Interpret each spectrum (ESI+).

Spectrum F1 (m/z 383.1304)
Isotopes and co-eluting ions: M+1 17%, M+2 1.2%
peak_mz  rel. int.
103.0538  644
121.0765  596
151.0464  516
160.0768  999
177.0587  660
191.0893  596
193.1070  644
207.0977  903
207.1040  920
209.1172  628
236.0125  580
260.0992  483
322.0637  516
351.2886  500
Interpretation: Losses from the precursor: C6H8O6 to 207.0977. Best ion formula, uncertain: C16H24NaO9+. This spectrum alone may not be enough to confirm it. Much of the strong signal is not assigned to this ion. It comes off at 189 s. Collision energy 15.

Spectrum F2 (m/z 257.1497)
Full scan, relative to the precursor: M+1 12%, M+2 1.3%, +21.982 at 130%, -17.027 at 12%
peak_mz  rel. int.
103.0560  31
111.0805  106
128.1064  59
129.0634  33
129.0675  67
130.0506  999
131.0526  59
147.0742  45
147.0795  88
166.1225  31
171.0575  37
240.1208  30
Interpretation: Fragment formulas: 147.0795 C10H11O+, 130.0506 C5H8NO3+, 128.1064 C7H14NO+, 111.0805 C7H11O+. Ion C12H21N2O4+, likely [M+H]+ of C12H20N2O4; structure open. Class: Carboxylic acids and derivatives. It comes off at 177 s. Collision energy 15.
Possible structures for C12H20N2O4 [M+H]+ (probability): C=CCCCCC(=O)NC(CCC(N)=O)C(=O)O (in silico), p=0.08; N(2)-[(2E)-3-methylhex-2-enoyl]-glutamine, CCCC(C)=CC(=O)NC(CCC(N)=O)C(=O)O, p=0.03; other, p=0.89

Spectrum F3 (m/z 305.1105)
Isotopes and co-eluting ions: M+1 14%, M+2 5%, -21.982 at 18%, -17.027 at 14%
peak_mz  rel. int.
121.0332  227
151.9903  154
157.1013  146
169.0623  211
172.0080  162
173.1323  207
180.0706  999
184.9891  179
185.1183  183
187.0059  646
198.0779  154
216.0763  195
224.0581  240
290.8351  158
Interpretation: No annotation. It comes off at 178 s. Collision energy 15.

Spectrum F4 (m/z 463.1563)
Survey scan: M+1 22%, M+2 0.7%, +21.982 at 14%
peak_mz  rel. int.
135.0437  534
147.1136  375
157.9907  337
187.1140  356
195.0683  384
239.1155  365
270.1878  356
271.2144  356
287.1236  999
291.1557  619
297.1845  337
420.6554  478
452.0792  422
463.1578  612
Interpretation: Losses from the precursor: C6H8O6 to 287.1236. The ion is C21H28NaO10+. This scan alone may not settle the call. Much of the strong signal is not assigned to this ion. It comes off at 187 s. Collision energy 15.

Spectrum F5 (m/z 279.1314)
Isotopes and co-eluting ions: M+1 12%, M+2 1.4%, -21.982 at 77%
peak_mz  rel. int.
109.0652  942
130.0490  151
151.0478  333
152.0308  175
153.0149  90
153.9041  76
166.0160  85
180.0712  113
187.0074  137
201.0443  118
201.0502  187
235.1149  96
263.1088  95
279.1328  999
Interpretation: Best ion formula, uncertain: C12H20N2NaO4+. This scan alone may not settle the call. It comes off at 177 s. Collision energy 15.

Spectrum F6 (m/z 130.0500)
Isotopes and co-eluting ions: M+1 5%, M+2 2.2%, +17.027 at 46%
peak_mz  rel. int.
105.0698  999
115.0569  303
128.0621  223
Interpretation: Best ion formula, uncertain: C5H8NO3+. Possibly formed in the source. Much of the strong signal is not assigned to this ion. It comes off at 179 s. Collision energy 15.

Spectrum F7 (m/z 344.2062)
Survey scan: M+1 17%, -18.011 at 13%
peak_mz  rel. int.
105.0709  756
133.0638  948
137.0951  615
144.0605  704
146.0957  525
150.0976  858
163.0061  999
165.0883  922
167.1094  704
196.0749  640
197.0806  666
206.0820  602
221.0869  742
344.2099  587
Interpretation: The ion is C17H30NO6+. This scan alone may not settle the call. Much of the strong signal is not assigned to this ion. It comes off at 170 s. Collision energy 15.

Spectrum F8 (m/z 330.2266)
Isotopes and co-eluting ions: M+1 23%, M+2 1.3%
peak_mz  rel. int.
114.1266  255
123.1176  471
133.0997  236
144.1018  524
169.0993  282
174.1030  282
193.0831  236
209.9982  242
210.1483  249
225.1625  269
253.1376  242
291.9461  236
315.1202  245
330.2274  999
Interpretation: Best ion formula, uncertain: C17H32NO5+. Another ion of the same compound would help confirm this. Much of the strong signal is not assigned to this ion. It comes off at 186 s. Collision energy 15.

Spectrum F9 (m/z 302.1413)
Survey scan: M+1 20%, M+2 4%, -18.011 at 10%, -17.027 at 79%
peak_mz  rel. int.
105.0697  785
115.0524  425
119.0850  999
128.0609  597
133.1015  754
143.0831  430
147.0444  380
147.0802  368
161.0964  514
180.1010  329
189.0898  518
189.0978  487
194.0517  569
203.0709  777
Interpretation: Best ion formula, uncertain: C17H20NO4+. This scan alone may not settle the call. It comes off at 187 s. Collision energy 15.

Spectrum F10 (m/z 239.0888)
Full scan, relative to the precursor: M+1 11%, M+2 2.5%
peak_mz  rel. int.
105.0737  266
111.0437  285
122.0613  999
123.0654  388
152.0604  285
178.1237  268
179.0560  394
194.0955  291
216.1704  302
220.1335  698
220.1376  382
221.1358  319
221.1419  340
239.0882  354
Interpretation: No confident match or formula. It comes off at 180 s. Collision energy 15.

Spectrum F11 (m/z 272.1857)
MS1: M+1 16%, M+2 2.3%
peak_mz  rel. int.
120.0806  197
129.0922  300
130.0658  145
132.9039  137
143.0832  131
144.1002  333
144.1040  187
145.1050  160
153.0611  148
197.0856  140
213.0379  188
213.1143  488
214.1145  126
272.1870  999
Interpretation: Low-mass fragments fit 129.0922 C7H13O2+. It comes off at 174 s. Collision energy 15.

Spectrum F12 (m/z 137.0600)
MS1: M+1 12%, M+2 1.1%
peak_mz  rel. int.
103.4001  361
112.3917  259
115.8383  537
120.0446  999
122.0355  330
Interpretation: Best ion formula, uncertain: C8H9O2+. Possibly formed in the source. Much of the strong signal is not assigned to this ion. It comes off at 174 s. Collision energy 15.

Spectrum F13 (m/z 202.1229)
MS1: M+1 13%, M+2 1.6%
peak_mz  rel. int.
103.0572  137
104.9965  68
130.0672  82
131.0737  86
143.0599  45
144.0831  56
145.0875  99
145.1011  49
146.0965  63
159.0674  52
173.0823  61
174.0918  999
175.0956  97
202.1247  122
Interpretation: Losses from the precursor: C2H4 to 174.0918. Assigned ions: 174.0918 C11H12NO+, 146.0965 C10H12N+, 145.1011 C11H13+. Ion C13H16NO+, likely [M+H]+ of C13H15NO; structure open. It comes off at 185 s. Collision energy 15.
Possible structures for C13H15NO [M+H]+ (probability): 6-ethoxy-2,4-dimethylquinoline, CCOc1ccc2nc(C)cc(C)c2c1, p=0.20; 6-ethoxy-2,3-dimethylquinoline, CCOc1ccc2nc(C)c(C)cc2c1, p=0.03; other, p=0.77

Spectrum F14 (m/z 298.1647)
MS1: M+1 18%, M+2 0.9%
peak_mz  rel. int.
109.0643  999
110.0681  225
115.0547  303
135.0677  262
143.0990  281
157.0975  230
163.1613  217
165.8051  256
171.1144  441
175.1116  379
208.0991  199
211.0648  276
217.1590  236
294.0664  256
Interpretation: Assigned ions: 175.1116 C12H15O+, 115.0547 C9H7+, 109.0643 C7H9O+. Best ion formula, uncertain: C15H24NO5+. Much of the strong signal is not assigned to this ion. It comes off at 188 s. Collision energy 15.

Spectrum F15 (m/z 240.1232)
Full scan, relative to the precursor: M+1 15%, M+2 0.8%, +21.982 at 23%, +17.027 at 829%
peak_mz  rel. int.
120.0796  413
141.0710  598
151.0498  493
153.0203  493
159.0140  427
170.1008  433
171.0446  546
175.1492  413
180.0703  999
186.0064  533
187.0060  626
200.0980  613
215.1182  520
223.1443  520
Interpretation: Best ion formula, uncertain: C12H18NO4+. This scan alone may not settle the call. Much of the strong signal is not assigned to this ion. It comes off at 178 s. Collision energy 15.

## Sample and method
MS platform: Waters SYNAPT G2-S
